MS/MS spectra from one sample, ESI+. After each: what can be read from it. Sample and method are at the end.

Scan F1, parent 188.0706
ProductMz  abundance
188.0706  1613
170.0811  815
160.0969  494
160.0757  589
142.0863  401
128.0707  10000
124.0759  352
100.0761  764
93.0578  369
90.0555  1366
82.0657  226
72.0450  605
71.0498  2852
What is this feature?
The ion is C11H10NO2+. Retention time: 3.9 min.

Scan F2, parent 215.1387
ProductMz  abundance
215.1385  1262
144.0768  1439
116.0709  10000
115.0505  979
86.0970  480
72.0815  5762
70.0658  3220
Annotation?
[M+H]+ of C10H18N2O3; probably Valylproline, CC(C)C(N)C(=O)N1CCCC1C(=O)O or a near isomer. Likely class: Carboxylic acids and derivatives. Retention time: 3.8 min.
Peak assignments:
- 215.1385: C10H19N2O3+ (precursor)
- 116.0709: C5H10NO2+ (loss of C5H9NO)
- 115.0505: C4H7N2O2+ (loss of C6H12O)
- 86.0970: C5H12N+ (loss of C5H7NO3)
- 72.0815: C4H10N+ (loss of C6H9NO3)
- 70.0658: C4H8N+ (loss of C6H11NO3)
Possible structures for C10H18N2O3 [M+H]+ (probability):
- Valylproline, CC(C)C(N)C(=O)N1CCCC1C(=O)O (75%)
- not listed (25%)

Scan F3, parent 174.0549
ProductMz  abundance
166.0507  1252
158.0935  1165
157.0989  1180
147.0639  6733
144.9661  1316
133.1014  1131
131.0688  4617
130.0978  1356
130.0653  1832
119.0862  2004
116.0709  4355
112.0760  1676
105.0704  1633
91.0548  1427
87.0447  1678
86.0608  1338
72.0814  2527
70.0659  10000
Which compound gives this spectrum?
Tentative composition C10H8NO2+. Much of the strong signal is not assigned to this ion. Retention time: 4.0 min.

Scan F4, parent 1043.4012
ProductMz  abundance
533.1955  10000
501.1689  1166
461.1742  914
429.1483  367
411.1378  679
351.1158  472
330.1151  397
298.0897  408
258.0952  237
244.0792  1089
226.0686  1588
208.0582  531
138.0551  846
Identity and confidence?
Tentative composition C40H68N4NaO26+. This ion alone may not settle the call. Much of the strong signal is not assigned to this ion. Retention time: 4.1 min.

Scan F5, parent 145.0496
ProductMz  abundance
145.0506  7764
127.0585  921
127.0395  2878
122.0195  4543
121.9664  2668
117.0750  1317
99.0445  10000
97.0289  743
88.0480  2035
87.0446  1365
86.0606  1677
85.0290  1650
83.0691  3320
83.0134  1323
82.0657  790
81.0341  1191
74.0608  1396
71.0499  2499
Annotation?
The ion is C6H9O4+. A better scan would help confirm this. Retention time: 3.6 min.
Peak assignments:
- 145.0506: C6H9O4+ (precursor)
- 127.0395: C6H7O3+ (loss of H2O)
- 99.0445: C5H7O2+ (loss of CH2O2)
- 97.0289: C5H5O2+ (loss of CH4O2)
- 87.0446: C4H7O2+ (loss of C2H2O2)
- 85.0290: C4H5O2+ (loss of C2H4O2)
- 83.0134: C4H3O2+ (loss of C2H6O2)
- 81.0341: C5H5O+ (loss of CH2O2 + H2O)
- 71.0499: C4H7O+ (loss of C2H2O3)

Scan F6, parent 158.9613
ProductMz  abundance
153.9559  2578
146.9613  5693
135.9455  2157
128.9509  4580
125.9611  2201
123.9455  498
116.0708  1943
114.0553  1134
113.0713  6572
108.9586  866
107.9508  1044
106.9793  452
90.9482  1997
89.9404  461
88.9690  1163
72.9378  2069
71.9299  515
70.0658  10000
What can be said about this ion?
Reads as inorganic or metal-containing ion. A better scan would help confirm this. Retention time: 3.9 min.

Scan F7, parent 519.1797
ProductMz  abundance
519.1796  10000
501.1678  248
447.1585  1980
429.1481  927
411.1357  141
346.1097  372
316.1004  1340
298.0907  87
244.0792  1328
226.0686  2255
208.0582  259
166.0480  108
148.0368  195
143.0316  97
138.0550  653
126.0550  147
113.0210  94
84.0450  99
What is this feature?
[M+Na]+ of C19H32N2O13, probably (NAG)(NAM)-None, CC(=O)NC1C(OC2C(CO)OC(O)C(NC(C)=O)C2OC(C)C(=O)O)OC(CO)C(O)C1O. Retention time: 4.0 min.
Peak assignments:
- 519.1796: C19H32N2NaO13+ (precursor)
- 447.1585: C16H28N2NaO11+ (loss of C3H4O2)
- 429.1481: C16H26N2NaO10+ (loss of C3H6O3)
- 316.1004: C11H19NNaO8+
- 244.0792: C8H15NNaO6+
- 226.0686: C8H13NNaO5+
- 208.0582: C8H11NNaO4+
- 166.0480: C6H9NNaO3+
- 148.0368: C6H7NNaO2+
- 143.0316: C4H8NaO4+
- 138.0550: C7H8NO2+
- 126.0550: C6H8NO2+
- 113.0210: C3H6NaO3+
- 84.0450: C4H6NO+
Possible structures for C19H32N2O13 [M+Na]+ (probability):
- (NAG)(NAM)-None, CC(=O)NC1C(OC2C(CO)OC(O)C(NC(C)=O)C2OC(C)C(=O)O)OC(CO)C(O)C1O (75%)
- CC(=O)NC(C=O)C(OC(C)C(=O)O)C(OC1OC(CO)C(O)C(O)C1NC(C)=O)C(O)CO (10%)
- beta-MurNAc-(1->4)-GlcpNAc, CC(=O)NC1C(O)OC(CO)C(OC2OC(CO)C(O)C(OC(C)C(=O)O)C2NC(C)=O)C1O (3%)
- not listed (12%)

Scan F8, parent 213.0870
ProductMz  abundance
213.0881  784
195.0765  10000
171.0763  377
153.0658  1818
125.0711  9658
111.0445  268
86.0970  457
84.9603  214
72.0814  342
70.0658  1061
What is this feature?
Tentatively O=C(O)CC1NC(=O)C2CCCN2C1=O or a related isomer (C9H12N2O4, [M+H]+). Likely class: Carboxylic acids and derivatives. Retention time: 3.9 min.
Peak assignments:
- 213.0881: C9H13N2O4+ (precursor)
- 195.0765: C9H11N2O3+ (loss of H2O)
- 153.0658: C7H9N2O2+ (loss of C2H4O2)
- 125.0711: C6H9N2O+ (loss of C3H4O3)
- 70.0658: C4H8N+ (loss of C5H5NO4)
Possible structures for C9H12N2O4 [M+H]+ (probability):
- O=C(O)CC1NC(=O)C2CCCN2C1=O (57%)
- not listed (43%)

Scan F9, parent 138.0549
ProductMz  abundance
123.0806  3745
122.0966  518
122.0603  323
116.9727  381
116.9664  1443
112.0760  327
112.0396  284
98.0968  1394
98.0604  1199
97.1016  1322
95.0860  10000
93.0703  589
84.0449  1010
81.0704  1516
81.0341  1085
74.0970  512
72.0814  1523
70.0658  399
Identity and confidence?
Tentative composition C7H8NO2+. Possibly formed in the source. Much of the strong signal is not assigned to this ion. Retention time: 4.0 min.

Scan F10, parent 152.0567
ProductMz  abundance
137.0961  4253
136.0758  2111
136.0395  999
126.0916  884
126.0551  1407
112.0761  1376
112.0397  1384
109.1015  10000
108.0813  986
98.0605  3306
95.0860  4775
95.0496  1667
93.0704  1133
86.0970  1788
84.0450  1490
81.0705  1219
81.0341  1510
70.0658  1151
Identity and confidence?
Tentative composition C5H6N5O+. A better scan would help confirm this. Much of the strong signal is not assigned to this ion. Retention time: 4.1 min.

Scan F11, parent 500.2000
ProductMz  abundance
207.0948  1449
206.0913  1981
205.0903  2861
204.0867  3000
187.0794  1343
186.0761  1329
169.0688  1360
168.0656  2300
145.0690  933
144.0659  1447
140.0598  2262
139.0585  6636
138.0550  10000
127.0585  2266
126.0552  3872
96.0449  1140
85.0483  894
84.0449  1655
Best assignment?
By mass alone: 168.0656 C8H10NO3+, 144.0659 C6H10NO3+, 138.0550 C7H8NO2+, 126.0552 C6H8NO2+, 96.0449 C5H6NO+, 84.0449 C4H6NO+. No confident formula. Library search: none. Retention time: 3.7 min.

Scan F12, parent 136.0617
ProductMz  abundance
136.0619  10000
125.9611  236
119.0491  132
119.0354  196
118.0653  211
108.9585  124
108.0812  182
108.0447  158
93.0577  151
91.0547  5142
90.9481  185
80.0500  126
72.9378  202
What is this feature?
The ion is C5H6N5+. Retention time: 3.9 min.

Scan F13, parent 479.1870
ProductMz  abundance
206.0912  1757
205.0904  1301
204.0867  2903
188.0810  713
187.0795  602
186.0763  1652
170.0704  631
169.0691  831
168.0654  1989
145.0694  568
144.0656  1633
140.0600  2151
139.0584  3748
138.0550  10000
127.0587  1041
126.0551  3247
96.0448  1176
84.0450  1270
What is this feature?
[M+H-H2O]+ of C19H32N2O13; probably (NAG)(NAM)-None, CC(=O)NC1C(OC2C(CO)OC(O)C(NC(C)=O)C2OC(C)C(=O)O)OC(CO)C(O)C1O or a near isomer. Likely class: Organooxygen compounds. Retention time: 3.7 min.
Peak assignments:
- 204.0867: C8H14NO5+
- 186.0763: C8H12NO4+
- 168.0654: C8H10NO3+
- 144.0656: C6H10NO3+
- 138.0550: C7H8NO2+
- 126.0551: C6H8NO2+
- 96.0448: C5H6NO+
- 84.0450: C4H6NO+
Possible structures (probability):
- (NAG)(NAM)-None, CC(=O)NC1C(OC2C(CO)OC(O)C(NC(C)=O)C2OC(C)C(=O)O)OC(CO)C(O)C1O as [M+H-H2O]+ (12%)
- (NAG)(anNAM)-None, CC(=O)NC1C(OC2C3COC(O3)C(NC(C)=O)C2OC(C)C(=O)O)OC(CO)C(O)C1O as [M+H]+ (4%)
- not listed (84%)

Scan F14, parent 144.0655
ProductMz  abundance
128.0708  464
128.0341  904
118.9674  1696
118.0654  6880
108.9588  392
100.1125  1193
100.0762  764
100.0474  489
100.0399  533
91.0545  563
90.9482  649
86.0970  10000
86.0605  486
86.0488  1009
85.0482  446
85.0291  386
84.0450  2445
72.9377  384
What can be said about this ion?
Tentative composition C6H10NO3+. Possibly formed in the source. Much of the strong signal is not assigned to this ion. Retention time: 4.1 min.

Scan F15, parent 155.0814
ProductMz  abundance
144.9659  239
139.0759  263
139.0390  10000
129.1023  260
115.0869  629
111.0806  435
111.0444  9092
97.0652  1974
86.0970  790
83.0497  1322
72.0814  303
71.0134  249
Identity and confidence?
Tentative composition C7H11N2O2+. Retention time: 3.8 min.
Peak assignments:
- 111.0444: C6H7O2+ (loss of CH4N2)
- 97.0652: C6H9O+ (loss of CH2N2O)
- 83.0497: C5H7O+ (loss of C2H4N2O)

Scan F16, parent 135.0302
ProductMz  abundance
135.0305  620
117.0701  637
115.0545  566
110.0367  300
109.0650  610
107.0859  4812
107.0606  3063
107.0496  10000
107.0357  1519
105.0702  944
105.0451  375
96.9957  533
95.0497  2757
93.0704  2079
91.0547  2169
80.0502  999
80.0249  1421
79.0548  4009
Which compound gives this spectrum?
Tentative composition C5H3N4O+. This ion alone may not settle the call. Retention time: 4.2 min.

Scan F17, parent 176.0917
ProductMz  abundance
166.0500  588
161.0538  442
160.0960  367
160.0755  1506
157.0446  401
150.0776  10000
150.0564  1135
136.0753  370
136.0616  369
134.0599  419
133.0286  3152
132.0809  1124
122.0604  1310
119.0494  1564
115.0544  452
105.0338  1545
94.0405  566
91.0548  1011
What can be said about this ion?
Tentative composition C7H14NO4+. Retention time: 3.7 min.

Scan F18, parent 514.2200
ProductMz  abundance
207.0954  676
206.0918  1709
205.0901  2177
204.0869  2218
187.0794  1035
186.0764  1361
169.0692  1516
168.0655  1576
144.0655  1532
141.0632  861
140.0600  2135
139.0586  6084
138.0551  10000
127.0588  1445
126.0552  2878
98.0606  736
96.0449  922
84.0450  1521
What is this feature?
By mass alone: 168.0655 C8H10NO3+, 144.0655 C6H10NO3+, 138.0551 C7H8NO2+, 126.0552 C6H8NO2+, 98.0606 C5H8NO+, 96.0449 C5H6NO+, 84.0450 C4H6NO+. No confident formula. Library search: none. Retention time: 4.0 min.

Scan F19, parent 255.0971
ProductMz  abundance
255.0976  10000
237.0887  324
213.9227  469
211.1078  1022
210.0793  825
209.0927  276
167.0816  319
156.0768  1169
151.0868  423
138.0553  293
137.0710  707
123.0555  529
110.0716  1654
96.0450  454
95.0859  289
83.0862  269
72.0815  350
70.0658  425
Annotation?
Mass differences fit CO2 to 211.1078, CH2O2 to 209.0927, C5H8O4 to 123.0555. By mass alone: 167.0816 C8H11N2O2+, 151.0868 C8H11N2O+, 138.0553 C7H8NO2+, 137.0710 C7H9N2O+, 123.0555 C6H7N2O+, 110.0716 C5H8N3+, 96.0450 C5H6NO+, 95.0859 C7H11+, 83.0862 C6H11+. No confident formula. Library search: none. Retention time: 4.2 min.

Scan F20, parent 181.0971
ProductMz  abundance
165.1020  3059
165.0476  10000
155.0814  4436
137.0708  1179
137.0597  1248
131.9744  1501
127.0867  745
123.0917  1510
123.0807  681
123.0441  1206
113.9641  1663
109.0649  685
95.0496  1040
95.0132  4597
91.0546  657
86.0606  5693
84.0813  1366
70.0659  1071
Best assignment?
The ion is C9H13N2O2+. A better scan would help confirm this. Retention time: 4.1 min.
Peak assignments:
- 155.0814: C7H11N2O2+ (loss of C2H2)
- 137.0708: C7H9N2O+ (loss of C2H4O)
- 137.0597: C8H9O2+ (loss of CH4N2)
- 127.0867: C6H11N2O+ (loss of C3H2O)
- 123.0917: C7H11N2+ (loss of C2H2O2)
- 123.0807: C8H11O+ (loss of CH2N2O)
- 123.0441: C7H7O2+ (loss of C2H6N2)
- 109.0649: C7H9O+ (loss of C2H4N2O)
- 95.0496: C6H7O+ (loss of C3H6N2O)
- 95.0132: C5H3O2+ (loss of C4H10N2)
- 91.0546: C7H7+ (loss of C2H6N2O2)
- 86.0606: C4H8NO+ (loss of C5H5NO)
- 84.0813: C5H10N+ (loss of C4H3NO2)
- 70.0659: C4H8N+ (loss of C5H5NO2)

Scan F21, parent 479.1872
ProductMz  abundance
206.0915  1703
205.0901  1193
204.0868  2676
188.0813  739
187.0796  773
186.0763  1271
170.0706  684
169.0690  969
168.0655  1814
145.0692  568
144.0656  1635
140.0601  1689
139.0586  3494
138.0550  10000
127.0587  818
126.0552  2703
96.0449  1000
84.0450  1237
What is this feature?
[M+H-H2O]+ of C19H32N2O13; probably (NAG)(NAM)-None, CC(=O)NC1C(OC2C(CO)OC(O)C(NC(C)=O)C2OC(C)C(=O)O)OC(CO)C(O)C1O or a near isomer. Likely class: Organooxygen compounds. Retention time: 4.1 min.
Peak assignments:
- 204.0868: C8H14NO5+
- 186.0763: C8H12NO4+
- 168.0655: C8H10NO3+
- 144.0656: C6H10NO3+
- 138.0550: C7H8NO2+
- 126.0552: C6H8NO2+
- 96.0449: C5H6NO+
- 84.0450: C4H6NO+
Possible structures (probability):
- (NAG)(NAM)-None, CC(=O)NC1C(OC2C(CO)OC(O)C(NC(C)=O)C2OC(C)C(=O)O)OC(CO)C(O)C1O as [M+H-H2O]+ (12%)
- (NAG)(anNAM)-None, CC(=O)NC1C(OC2C3COC(O3)C(NC(C)=O)C2OC(C)C(=O)O)OC(CO)C(O)C1O as [M+H]+ (4%)
- not listed (84%)

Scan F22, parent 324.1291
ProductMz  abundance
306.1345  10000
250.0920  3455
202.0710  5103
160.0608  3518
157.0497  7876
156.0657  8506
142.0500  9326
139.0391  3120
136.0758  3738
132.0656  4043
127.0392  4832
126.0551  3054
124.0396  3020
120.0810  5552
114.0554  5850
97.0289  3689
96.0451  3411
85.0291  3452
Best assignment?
Tentative composition C12H22NO9+. A better scan would help confirm this. Retention time: 3.9 min.
Peak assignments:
- 250.0920: C9H16NO7+ (loss of C3H6O2)
- 202.0710: C8H12NO5+ (loss of C4H10O4)
- 160.0608: C6H10NO4+ (loss of C6H12O5)
- 157.0497: C7H9O4+ (loss of C5H13NO5)
- 156.0657: C7H10NO3+ (loss of C5H12O6)
- 142.0500: C6H8NO3+ (loss of C6H14O6)
- 139.0391: C7H7O3+ (loss of C5H15NO6)
- 136.0758: C8H10NO+ (loss of C4H12O8)
- 132.0656: C5H10NO3+ (loss of C7H12O6)
- 127.0392: C6H7O3+ (loss of C6H15NO6)
- 126.0551: C6H8NO2+ (loss of C6H14O7)
- 124.0396: C6H6NO2+
- 120.0810: C8H10N+
- 114.0554: C5H8NO2+
- 97.0289: C5H5O2+
- 96.0451: C5H6NO+
- 85.0291: C4H5O2+

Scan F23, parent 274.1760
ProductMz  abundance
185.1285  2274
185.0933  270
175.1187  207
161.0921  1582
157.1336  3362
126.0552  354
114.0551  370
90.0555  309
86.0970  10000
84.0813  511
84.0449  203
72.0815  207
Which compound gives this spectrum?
C12H24N3O4+; most likely C12H23N3O4 as [M+H]+. No structure assigned. Likely class: Polypeptides. Retention time: 3.8 min.
Peak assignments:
- 185.1285: C9H17N2O2+ (loss of C3H7NO2)
- 161.0921: C6H13N2O3+ (loss of C6H11NO)
- 157.1336: C8H17N2O+ (loss of C4H7NO3)
- 86.0970: C5H12N+ (loss of C7H12N2O4)
- 84.0813: C5H10N+ (loss of C7H14N2O4)
Possible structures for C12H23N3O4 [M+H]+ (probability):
- Ile-Ala-Ala, CCC(C)C(N)C(=O)NC(C)C(=O)NC(C)C(=O)O (13%)
- Leu-Ala-Ala, CC(C)CC(N)C(=O)NC(C)C(=O)NC(C)C(=O)O (7%)
- Ala-Ile-Ala, CCC(C)C(NC(=O)C(C)N)C(=O)NC(C)C(=O)O (5%)
- Ala-Leu-Ala, CC(C)CC(NC(=O)C(C)N)C(=O)NC(C)C(=O)O (3%)
- not listed (72%)

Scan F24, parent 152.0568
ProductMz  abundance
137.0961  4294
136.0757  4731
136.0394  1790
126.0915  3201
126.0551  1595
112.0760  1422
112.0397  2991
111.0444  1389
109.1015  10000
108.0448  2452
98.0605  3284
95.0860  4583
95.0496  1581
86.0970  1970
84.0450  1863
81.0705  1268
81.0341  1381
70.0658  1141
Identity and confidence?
Tentative composition C5H6N5O+. A better scan would help confirm this. Much of the strong signal is not assigned to this ion. Retention time: 3.7 min.

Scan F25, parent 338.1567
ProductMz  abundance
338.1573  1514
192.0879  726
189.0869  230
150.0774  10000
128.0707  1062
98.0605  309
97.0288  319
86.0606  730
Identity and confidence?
C13H20N7O4+; most likely C13H19N7O4 as [M+H]+. No structure assigned. Likely class: Purine nucleosides. Retention time: 3.8 min.
Peak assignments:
- 338.1573: C13H20N7O4+ (precursor)
- 192.0879: C8H10N5O+ (loss of C5H10N2O3)
- 150.0774: C6H8N5+ (loss of C7H12N2O4)
- 128.0707: C6H10NO2+
- 86.0606: C4H8NO+

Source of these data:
MS platform: Q Exactive
Study design: Streptomyces species, including clavulanic acid producers, were grown on solid media and extracted with methanol (M) or PBS. Extracts were compared by untargeted LC-MS/MS to link metabolites to biosynthetic gene clusters. Runs include overexpression and knockout strains versus wild type, several media, environmental samples, media controls and blanks.
Extract: methanol
Medium: MYM
Run type: medium control
Project: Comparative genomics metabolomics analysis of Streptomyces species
